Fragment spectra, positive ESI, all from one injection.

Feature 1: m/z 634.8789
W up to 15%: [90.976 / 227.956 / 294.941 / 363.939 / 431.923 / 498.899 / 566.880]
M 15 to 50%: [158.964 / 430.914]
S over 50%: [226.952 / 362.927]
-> Reads as inorganic or metal-containing ion. tR 11.1 min.

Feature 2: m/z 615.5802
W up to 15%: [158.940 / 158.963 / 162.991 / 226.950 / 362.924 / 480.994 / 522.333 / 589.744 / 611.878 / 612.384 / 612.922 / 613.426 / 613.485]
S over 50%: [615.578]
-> Best ion formula, uncertain: C38H76N2NaO2+. Another ion of the same compound would help confirm this. tR 10.8 min.

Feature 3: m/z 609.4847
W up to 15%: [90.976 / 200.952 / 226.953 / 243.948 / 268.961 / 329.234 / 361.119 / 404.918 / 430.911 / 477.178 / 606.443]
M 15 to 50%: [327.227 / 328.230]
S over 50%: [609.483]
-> Best ion formula, uncertain: C40H65O4+. This scan alone may not settle the call. tR 10.9 min.

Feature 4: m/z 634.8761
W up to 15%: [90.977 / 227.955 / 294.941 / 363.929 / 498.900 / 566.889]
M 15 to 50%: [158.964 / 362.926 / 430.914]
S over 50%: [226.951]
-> Reads as inorganic or metal-containing ion. tR 11.1 min.

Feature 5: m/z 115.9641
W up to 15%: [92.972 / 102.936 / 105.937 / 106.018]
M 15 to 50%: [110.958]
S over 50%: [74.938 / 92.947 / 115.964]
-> Reads as inorganic or metal-containing ion. tR 11.1 min.

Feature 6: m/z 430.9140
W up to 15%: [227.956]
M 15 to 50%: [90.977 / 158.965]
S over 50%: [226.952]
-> Reads as inorganic or metal-containing ion. tR 11.1 min.

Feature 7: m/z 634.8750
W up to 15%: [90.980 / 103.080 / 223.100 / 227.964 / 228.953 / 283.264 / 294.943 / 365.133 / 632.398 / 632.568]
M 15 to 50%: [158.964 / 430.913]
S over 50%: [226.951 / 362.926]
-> Reads as inorganic or metal-containing ion. tR 10.9 min.

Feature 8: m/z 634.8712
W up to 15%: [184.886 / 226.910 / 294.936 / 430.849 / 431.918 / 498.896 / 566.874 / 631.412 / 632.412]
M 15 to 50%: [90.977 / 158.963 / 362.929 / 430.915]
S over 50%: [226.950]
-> Reads as inorganic or metal-containing ion. tR 10.7 min.

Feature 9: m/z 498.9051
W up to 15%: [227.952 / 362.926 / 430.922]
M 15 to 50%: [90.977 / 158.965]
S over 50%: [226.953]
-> Reads as inorganic or metal-containing ion. tR 10.6 min.

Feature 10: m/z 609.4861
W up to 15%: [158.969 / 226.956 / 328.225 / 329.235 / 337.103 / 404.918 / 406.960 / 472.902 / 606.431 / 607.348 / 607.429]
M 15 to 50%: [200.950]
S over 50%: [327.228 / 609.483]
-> Best ion formula, uncertain: C40H65O4+. This scan alone may not settle the call. tR 10.9 min.

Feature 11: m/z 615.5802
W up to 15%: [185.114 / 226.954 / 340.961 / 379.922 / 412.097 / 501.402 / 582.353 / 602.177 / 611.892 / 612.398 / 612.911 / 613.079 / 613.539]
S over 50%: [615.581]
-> Best ion formula, uncertain: C38H76N2NaO2+. Another ion of the same compound would help confirm this. tR 10.8 min.

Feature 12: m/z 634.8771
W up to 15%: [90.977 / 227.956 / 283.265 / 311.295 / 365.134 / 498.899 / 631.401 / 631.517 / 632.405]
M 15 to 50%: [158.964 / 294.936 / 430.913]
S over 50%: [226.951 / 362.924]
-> Reads as inorganic or metal-containing ion. tR 10.8 min.

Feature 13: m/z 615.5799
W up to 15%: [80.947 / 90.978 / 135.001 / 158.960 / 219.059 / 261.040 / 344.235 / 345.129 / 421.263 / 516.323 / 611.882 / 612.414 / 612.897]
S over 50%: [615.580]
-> Best ion formula, uncertain: C38H76N2NaO2+. Another ion of the same compound would help confirm this. tR 10.8 min.

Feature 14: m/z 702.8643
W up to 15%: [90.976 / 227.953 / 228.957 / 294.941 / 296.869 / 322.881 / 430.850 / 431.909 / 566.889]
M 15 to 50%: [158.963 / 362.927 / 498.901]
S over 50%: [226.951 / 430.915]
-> Reads as salt cluster ion (C10H6O16F6Na9+). tR 11.1 min.

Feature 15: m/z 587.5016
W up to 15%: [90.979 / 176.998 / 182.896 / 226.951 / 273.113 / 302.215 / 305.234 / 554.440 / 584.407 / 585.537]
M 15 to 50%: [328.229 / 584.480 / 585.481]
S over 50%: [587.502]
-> The ion is C36H68NaO4+. Another ion of the same compound would help confirm this. tR 10.9 min.

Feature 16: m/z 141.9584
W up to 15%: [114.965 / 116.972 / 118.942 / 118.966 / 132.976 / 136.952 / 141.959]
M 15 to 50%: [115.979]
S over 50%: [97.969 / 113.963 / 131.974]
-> Reads as inorganic or metal-containing ion. tR 11.1 min.

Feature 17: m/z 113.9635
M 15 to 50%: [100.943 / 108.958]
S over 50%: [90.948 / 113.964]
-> Reads as inorganic or metal-containing ion. tR 11.1 min.

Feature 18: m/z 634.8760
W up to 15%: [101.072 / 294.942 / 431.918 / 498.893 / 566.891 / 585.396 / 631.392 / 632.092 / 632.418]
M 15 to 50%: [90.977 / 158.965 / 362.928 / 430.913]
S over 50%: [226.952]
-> Reads as inorganic or metal-containing ion. tR 10.7 min.

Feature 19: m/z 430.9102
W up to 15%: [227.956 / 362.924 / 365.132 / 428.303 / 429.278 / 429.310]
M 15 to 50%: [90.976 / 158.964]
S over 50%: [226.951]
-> Reads as inorganic or metal-containing ion. tR 10.7 min.

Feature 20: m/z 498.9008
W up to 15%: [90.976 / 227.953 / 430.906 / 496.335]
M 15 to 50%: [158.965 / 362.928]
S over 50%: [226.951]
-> Reads as inorganic or metal-containing ion. tR 10.7 min.

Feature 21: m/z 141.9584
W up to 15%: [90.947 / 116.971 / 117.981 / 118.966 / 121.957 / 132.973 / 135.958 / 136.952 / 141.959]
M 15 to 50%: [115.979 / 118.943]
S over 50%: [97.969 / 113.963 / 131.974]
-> Reads as inorganic or metal-containing ion. tR 11.1 min.

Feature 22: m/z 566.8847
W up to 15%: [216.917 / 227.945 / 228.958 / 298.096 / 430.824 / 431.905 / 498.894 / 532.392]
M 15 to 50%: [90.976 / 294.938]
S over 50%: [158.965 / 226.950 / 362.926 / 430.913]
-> Reads as inorganic or metal-containing ion. tR 10.5 min.

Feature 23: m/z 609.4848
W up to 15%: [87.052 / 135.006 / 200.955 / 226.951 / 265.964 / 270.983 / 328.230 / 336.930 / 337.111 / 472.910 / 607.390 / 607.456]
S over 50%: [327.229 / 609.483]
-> Best ion formula, uncertain: C40H65O4+. This scan alone may not settle the call. tR 10.9 min.

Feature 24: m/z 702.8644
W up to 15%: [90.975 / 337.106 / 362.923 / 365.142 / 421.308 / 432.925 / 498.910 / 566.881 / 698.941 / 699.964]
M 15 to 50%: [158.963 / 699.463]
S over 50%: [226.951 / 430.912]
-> Reads as salt cluster ion (C10H6O16F6Na9+). This scan alone may not settle the call. tR 10.8 min.

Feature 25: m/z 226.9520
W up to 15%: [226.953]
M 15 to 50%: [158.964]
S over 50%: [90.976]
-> Reads as salt cluster ion (C3HO4F3Na3+). tR 10.8 min.

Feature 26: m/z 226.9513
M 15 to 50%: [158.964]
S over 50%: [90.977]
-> Reads as salt cluster ion (C3HO4F3Na3+). tR 11.0 min.

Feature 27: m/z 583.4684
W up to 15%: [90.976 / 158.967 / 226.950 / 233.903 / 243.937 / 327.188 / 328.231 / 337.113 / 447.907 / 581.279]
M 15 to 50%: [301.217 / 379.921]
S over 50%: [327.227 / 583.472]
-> Best ion formula, uncertain: C36H64NaO4+. This scan alone may not settle the call. tR 10.9 min.

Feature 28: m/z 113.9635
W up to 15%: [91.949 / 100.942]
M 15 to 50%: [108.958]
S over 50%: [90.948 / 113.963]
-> Reads as inorganic or metal-containing ion. tR 11.1 min.

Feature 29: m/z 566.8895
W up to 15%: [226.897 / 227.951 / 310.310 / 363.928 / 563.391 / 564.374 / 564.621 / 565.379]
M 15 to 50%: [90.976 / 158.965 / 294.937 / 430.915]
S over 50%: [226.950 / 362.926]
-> Reads as inorganic or metal-containing ion. tR 10.7 min.

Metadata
Species: Homo sapiens
Instrument: maXis
Material: feces
Title: Danone fermentation study
